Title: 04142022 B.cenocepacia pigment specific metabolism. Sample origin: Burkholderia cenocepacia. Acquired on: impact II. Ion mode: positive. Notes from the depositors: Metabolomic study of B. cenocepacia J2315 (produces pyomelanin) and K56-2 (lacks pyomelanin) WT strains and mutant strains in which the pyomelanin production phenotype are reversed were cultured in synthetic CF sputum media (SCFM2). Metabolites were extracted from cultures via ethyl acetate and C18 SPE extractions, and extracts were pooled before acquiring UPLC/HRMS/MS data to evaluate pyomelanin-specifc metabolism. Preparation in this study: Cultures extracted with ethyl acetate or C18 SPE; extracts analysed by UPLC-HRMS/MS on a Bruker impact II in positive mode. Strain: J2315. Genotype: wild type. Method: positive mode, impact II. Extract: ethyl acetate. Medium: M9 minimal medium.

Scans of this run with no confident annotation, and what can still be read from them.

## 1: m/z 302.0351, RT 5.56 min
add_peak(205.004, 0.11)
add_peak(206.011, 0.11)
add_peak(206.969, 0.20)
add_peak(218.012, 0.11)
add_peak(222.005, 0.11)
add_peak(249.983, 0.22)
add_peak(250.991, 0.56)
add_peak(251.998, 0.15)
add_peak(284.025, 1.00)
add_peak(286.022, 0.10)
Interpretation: Ranked ion formulas (unconfirmed): C11H13ClN3O3S+ 0.13. Mass differences fit H2O to 284.025.

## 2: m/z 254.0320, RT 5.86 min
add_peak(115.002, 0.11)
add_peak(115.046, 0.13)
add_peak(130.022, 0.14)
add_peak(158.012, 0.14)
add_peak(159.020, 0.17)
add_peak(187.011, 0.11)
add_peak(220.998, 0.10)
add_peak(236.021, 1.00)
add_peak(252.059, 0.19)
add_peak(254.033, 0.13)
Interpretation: Ranked ion formulas (unconfirmed): C7H12NO7S+ 0.14. Mass differences fit H2O to 236.021. Fragments with one fitting formula: 115.002 C4H3O4+.

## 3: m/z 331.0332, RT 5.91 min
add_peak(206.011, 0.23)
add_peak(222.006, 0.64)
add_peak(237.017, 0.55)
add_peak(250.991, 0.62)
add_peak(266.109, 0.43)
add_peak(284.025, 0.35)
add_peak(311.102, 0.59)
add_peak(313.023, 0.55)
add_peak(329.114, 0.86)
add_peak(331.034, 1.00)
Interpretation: Mass differences fit H2O to 313.023.

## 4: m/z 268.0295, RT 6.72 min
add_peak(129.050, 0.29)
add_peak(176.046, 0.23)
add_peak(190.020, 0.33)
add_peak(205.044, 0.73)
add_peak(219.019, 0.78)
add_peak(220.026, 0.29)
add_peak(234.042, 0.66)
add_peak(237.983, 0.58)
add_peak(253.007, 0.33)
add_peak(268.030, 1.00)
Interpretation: Mass differences fit H2S to 234.042, CH4S to 220.026.

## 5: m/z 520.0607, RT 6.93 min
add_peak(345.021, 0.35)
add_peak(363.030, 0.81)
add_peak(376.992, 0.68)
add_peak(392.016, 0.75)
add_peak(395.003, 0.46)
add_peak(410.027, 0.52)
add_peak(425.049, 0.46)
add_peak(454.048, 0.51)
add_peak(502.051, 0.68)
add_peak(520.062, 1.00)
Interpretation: Mass differences fit H2O to 502.051.

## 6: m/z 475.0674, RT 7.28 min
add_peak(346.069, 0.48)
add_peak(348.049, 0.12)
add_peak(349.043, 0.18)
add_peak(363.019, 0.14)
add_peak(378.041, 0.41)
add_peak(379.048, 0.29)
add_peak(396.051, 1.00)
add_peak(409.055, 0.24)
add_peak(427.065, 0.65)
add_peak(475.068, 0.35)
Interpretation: Reads as metal adduct ion.

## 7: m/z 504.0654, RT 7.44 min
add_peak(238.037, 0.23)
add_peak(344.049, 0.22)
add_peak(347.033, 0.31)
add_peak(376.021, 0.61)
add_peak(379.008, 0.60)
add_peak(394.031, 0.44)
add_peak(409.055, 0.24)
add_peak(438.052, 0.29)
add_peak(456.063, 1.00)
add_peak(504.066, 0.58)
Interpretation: Mass differences fit CH4S to 456.063.

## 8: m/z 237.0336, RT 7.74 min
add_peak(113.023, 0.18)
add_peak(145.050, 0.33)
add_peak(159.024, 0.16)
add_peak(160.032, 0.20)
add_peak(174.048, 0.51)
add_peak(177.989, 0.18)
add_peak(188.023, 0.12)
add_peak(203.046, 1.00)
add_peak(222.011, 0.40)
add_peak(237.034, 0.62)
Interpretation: Mass differences fit H2S to 203.046.

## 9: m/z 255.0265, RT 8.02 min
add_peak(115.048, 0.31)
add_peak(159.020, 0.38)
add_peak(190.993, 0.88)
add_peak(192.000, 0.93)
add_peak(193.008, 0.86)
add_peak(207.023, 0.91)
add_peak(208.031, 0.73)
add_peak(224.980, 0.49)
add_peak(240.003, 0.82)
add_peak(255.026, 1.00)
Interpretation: Mass differences fit CH4S to 207.023.

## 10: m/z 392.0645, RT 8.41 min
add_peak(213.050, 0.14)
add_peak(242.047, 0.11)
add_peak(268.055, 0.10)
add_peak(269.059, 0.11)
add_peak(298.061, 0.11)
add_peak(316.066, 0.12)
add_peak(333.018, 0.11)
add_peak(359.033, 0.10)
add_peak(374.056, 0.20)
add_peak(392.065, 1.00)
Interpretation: Unassigned.

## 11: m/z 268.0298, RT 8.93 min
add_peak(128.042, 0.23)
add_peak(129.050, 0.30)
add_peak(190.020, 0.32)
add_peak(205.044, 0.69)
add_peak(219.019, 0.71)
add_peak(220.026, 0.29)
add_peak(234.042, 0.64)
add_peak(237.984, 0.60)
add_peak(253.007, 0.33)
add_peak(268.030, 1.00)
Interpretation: Mass differences fit H2S to 234.042, CH4S to 220.026.

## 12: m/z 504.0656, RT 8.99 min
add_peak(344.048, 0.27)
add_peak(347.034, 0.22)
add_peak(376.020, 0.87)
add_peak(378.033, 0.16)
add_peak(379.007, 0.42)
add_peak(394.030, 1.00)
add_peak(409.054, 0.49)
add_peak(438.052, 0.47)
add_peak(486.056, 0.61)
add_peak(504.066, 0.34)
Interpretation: Ranked ion formulas (unconfirmed): C20H20NNaO11P+ 0.35. Mass differences fit H2O to 486.056.

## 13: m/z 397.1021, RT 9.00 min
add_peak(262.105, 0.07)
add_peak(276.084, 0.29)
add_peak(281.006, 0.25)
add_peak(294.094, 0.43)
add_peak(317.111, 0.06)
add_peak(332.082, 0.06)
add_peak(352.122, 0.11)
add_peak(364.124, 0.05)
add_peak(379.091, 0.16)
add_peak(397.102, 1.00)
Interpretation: Ranked ion formulas (unconfirmed): C18H19F2N2O4S+ 0.46; C21H18FN2O3S+ 0.33; C13H22N2O10P+ 0.10. Mass differences fit H2O to 379.091.

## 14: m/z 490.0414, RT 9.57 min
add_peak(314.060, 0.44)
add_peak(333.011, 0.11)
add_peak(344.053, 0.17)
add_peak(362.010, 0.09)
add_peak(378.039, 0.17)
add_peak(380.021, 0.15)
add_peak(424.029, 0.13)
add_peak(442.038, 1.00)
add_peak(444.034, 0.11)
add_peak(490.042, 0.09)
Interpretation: Mass differences fit CH2O2 to 444.034, CH4S to 442.038.

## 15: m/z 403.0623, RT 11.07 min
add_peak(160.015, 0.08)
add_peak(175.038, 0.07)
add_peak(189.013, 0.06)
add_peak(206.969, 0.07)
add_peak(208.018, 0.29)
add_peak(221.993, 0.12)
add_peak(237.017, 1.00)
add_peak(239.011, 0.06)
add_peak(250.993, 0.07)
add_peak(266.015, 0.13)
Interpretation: Ranked ion formulas (unconfirmed): C15H19N2O7S2+ 0.24.

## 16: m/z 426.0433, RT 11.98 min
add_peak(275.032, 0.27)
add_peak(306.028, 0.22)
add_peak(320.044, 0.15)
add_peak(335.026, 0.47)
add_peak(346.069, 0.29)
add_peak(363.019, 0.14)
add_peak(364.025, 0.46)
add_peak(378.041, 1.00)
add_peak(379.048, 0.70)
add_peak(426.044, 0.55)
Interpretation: Ranked ion formulas (unconfirmed): C12H16N3O12S+ 0.26; C16H16N3O7S2+ 0.14. Mass differences fit CH4S to 378.041.

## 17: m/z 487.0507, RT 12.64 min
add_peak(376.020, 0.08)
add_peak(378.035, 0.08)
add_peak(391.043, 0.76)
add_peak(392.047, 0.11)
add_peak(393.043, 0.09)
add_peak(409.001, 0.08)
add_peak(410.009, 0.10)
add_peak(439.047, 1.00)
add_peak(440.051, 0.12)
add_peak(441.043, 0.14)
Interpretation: Ranked ion formulas (unconfirmed): C14H21N2O13P2+ 0.09. Mass differences fit CH2O2 to 441.043, CH4S to 439.047.

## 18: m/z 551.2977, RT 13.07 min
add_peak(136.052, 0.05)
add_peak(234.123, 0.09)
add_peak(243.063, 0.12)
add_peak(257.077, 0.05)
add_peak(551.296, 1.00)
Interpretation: C31H44NaO7+; most likely C31H44O7 as [M+Na]+. No structure assigned.

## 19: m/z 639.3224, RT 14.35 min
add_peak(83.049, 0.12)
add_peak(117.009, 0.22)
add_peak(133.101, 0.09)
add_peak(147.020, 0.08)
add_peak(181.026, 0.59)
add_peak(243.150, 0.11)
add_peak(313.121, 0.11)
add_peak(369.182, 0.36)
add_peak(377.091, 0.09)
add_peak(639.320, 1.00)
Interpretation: Fragments with one fitting formula: 133.101 C10H13+.

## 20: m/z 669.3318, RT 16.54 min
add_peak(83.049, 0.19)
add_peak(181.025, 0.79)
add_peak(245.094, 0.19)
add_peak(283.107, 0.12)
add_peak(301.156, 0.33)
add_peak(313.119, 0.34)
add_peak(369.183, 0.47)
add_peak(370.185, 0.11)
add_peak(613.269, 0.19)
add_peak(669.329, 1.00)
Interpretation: Ion formula probably C34H55O9P2+.

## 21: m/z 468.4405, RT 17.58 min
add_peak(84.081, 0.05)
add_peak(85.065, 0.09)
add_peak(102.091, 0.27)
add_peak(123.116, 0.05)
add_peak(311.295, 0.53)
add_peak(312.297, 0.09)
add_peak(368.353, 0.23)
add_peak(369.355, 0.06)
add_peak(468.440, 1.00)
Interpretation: Tentatively CCCCCCCCCCCCCCCCCC(=O)OCCN1C(C)(C)CC(O)CC1(C)C or a related isomer (C29H57NO3, [M+H]+).
Possible structures for C29H57NO3 [M+H]+ (probability): CCCCCCCCCCCCCCCCCC(=O)OCCN1C(C)(C)CC(O)CC1(C)C: 0.36 | none of these: 0.64

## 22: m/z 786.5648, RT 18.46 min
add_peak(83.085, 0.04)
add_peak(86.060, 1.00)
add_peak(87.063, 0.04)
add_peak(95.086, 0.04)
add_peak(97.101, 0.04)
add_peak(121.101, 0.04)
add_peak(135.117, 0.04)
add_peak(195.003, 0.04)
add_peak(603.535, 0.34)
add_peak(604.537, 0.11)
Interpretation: Tentatively CCCCCCCCC=CCCCCCCCC(=O)OCC(COP(=O)(O)OCCNC(C)=O)OC(=O)CCCCCCCC=CCCCCCCCC or a related isomer (C43H80NO9P, [M+H]+).
Possible structures for C43H80NO9P [M+H]+ (probability): CCCCCCCCC=CCCCCCCCC(=O)OCC(COP(=O)(O)OCCNC(C)=O)OC(=O)CCCCCCCC=CCCCCCCCC: 0.58 | CCCCCCCCC=CCCCCCCCC(=O)OCC(COP(=O)(O)OCC(N)C(C)=O)OC(=O)CCCCCCCC=CCCCCCCCC: 0.05 | none of these: 0.37

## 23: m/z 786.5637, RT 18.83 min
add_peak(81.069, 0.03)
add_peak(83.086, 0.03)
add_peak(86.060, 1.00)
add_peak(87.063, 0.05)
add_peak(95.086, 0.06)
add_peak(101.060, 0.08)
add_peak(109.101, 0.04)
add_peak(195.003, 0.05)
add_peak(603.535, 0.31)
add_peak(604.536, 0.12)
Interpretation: Tentatively CCCCCCCCC=CCCCCCCCC(=O)OCC(COP(=O)(O)OCCNC(C)=O)OC(=O)CCCCCCCC=CCCCCCCCC or a related isomer (C43H80NO9P, [M+H]+).
Possible structures for C43H80NO9P [M+H]+ (probability): CCCCCCCCC=CCCCCCCCC(=O)OCC(COP(=O)(O)OCCNC(C)=O)OC(=O)CCCCCCCC=CCCCCCCCC: 0.58 | CCCCCCCCC=CCCCCCCCC(=O)OCC(COP(=O)(O)OCC(N)C(C)=O)OC(=O)CCCCCCCC=CCCCCCCCC: 0.05 | none of these: 0.37

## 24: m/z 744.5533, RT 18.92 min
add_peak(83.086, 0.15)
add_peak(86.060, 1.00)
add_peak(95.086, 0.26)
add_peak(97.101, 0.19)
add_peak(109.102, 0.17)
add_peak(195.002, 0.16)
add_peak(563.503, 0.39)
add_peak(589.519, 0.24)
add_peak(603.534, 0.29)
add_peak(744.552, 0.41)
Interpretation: Fragment formulas: 563.503 C36H67O4+, 86.060 C4H8NO+. Probably PE 36:2, C41H78NO8P, as [M+H]+.

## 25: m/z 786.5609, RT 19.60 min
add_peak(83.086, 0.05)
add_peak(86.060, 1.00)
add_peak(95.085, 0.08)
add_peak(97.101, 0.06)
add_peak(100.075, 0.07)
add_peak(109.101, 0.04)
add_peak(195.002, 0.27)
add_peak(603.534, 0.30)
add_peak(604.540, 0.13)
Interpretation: Tentatively CCCCCCCCC=CCCCCCCCC(=O)OCC(COP(=O)(O)OCCNC(C)=O)OC(=O)CCCCCCCC=CCCCCCCCC or a related isomer (C43H80NO9P, [M+H]+).
Possible structures for C43H80NO9P [M+H]+ (probability): CCCCCCCCC=CCCCCCCCC(=O)OCC(COP(=O)(O)OCCNC(C)=O)OC(=O)CCCCCCCC=CCCCCCCCC: 0.58 | CCCCCCCCC=CCCCCCCCC(=O)OCC(COP(=O)(O)OCC(N)C(C)=O)OC(=O)CCCCCCCC=CCCCCCCCC: 0.05 | none of these: 0.37

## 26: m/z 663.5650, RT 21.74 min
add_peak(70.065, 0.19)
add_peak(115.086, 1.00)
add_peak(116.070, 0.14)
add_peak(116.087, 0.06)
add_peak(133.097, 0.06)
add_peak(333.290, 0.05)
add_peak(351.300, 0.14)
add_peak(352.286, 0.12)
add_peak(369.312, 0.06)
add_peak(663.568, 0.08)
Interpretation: Main product ions: 369.312 C21H41N2O3+, 351.300 C21H39N2O2+, 133.097 C5H13N2O2+, 116.070 C5H10NO2+, 115.086 C5H11N2O+, 70.065 C4H8N+. C40H75N2O5+; most likely C40H74N2O5 as [M+H]+. No structure assigned.
Possible structures for C40H74N2O5 [M+H]+ (probability): CCCCCCCC=CCCCCCCCC(=O)OC(C=CCCCCCCCC)CCCCCCC(=O)NC(CCCN)C(=O)O: 0.08 | CCCCCC=CCC=CCCCCCCCC(=O)OC(CCCCCCCC)CCCCCCCC(=O)NC(CCCN)C(=O)O: 0.04 | CCCCCC=CCC=CCCCCCCCCCCCC(=O)OC(CCCCCC)CCCCCC(=O)NC(CCCN)C(=O)O: 0.03 | none of these: 0.85
